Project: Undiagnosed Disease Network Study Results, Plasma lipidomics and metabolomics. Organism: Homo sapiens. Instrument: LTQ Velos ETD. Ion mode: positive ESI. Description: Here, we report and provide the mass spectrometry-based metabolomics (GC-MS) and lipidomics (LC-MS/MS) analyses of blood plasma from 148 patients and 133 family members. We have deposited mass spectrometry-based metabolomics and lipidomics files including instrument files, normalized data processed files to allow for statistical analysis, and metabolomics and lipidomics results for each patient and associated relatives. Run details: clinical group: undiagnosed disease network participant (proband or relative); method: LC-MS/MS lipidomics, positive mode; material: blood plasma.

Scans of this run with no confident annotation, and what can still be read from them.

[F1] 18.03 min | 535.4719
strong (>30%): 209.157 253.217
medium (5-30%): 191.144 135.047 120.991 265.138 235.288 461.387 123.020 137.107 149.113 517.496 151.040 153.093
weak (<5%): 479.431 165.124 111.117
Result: Ion formula probably C34H63O4+. Much of the strong signal is not assigned to this ion.

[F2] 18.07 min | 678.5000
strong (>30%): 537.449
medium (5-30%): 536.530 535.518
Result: Ion formula probably C44H69ClNO2+. A better scan would help confirm this.

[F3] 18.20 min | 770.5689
strong (>30%): 184.016 [C7H7NO3P+] 645.486 [C36H70O7P+] 646.467
Result: Ion formula probably C43H81NO8P+. Estimated probability 0.65.

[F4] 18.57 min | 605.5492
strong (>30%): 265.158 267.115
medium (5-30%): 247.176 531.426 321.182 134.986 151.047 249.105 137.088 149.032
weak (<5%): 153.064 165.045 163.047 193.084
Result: The ion is C39H73O4+. A better scan would help confirm this.

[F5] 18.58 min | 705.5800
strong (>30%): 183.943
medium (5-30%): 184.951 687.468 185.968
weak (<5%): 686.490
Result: Ion formula probably C40H82O7P+. A better scan would help confirm this. Much of the strong signal is not assigned to this ion.

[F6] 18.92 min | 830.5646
strong (>30%): 647.501 146.982 [C2H5NaO4P+]
medium (5-30%): 625.519 771.494 [C43H73NaO8P+ loss of C3H9N]
weak (<5%): 830.568 [C46H82NNaO8P+ precursor] 339.290 [C21H39O3+]
Result: Likely formula C46H82NO8P ([M+Na]+, ion C46H82NNaO8P+). Estimated probability 0.78.

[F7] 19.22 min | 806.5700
strong (>30%): 623.502 747.494 [C41H73NaO8P+ loss of C3H9N] 146.982 [C2H5NaO4P+] 806.568 [C44H82NNaO8P+ precursor]
medium (5-30%): 601.520 [C39H69O4+] 184.074
Result: Probably PC 36:3, C44H82NO8P, as [M+Na]+. Estimated probability 0.84.

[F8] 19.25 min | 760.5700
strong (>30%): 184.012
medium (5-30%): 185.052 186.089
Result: Ion formula probably C45H78NO8+. A better scan would help confirm this. Much of the strong signal is not assigned to this ion.

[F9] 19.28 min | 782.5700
strong (>30%): 183.993 [C7H5O4P+•] 722.420
medium (5-30%): 723.487 598.457 721.446
weak (<5%): 599.508
Result: Ion formula probably C44H81NO8P+. A better scan would help confirm this. Estimated probability 0.59.

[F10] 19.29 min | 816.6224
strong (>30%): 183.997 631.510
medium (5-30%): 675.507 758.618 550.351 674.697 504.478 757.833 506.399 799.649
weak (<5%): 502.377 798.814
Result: Ion formula probably C44H87N3O8P+. Another ion of the same compound would help confirm this.

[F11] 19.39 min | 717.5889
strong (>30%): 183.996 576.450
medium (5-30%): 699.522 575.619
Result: Ion formula probably C40H82N2O6P+. A better scan would help confirm this.

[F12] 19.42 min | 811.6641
strong (>30%): 184.000 [C3H7NO6P+] 753.548
medium (5-30%): 184.996 [C2H6N2O6P+] 186.046
Result: A weak lead: SM 42:3;O2, C47H91N2O6P, [M+H]+. A better scan would help confirm this. Estimated probability 0.68.

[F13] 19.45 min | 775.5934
strong (>30%): 146.982 592.530 [C37H70NO4+] 570.548
medium (5-30%): 716.523 [C39H75NO8P+ loss of C3H9N] 775.596 [C42H84N2O8P+ precursor] 474.298 [C24H45NO6P+] 184.074 [C5H15NO4P+]
Result: Ion formula probably C42H84N2O8P+. A better scan would help confirm this. Estimated probability 0.71.

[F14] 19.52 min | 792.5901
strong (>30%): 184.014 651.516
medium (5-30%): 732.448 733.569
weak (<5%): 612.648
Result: Ion formula probably C46H83NO7P+. A better scan would help confirm this. Estimated probability 0.81.

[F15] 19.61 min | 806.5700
strong (>30%): 623.502 747.494 [C41H73NaO8P+ loss of C3H9N] 146.982 [C2H5NaO4P+] 806.568 [C44H82NNaO8P+ precursor]
medium (5-30%): 601.520 [C39H69O4+]
weak (<5%): 184.074 491.254
Result: Probably PC 36:3, C44H82NO8P, as [M+Na]+. Estimated probability 0.83.

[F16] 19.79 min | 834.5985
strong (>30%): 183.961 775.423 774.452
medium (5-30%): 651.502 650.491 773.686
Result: Ion formula probably C48H85NO8P+. A better scan would help confirm this. Much of the strong signal is not assigned to this ion.

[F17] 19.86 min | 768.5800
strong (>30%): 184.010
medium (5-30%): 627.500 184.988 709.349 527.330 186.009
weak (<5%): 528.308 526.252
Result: Ion formula probably C44H81NO7P+. What was isolated is the M+2 isotope of that ion.

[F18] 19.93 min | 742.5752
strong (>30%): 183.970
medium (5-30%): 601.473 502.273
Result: Ion formula probably C42H81NO7P+. A better scan would help confirm this. Much of the strong signal is not assigned to this ion.

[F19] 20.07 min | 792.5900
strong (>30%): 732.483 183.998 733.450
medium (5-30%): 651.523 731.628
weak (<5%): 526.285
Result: Ion formula probably C46H83NO7P+. Much of the strong signal is not assigned to this ion.
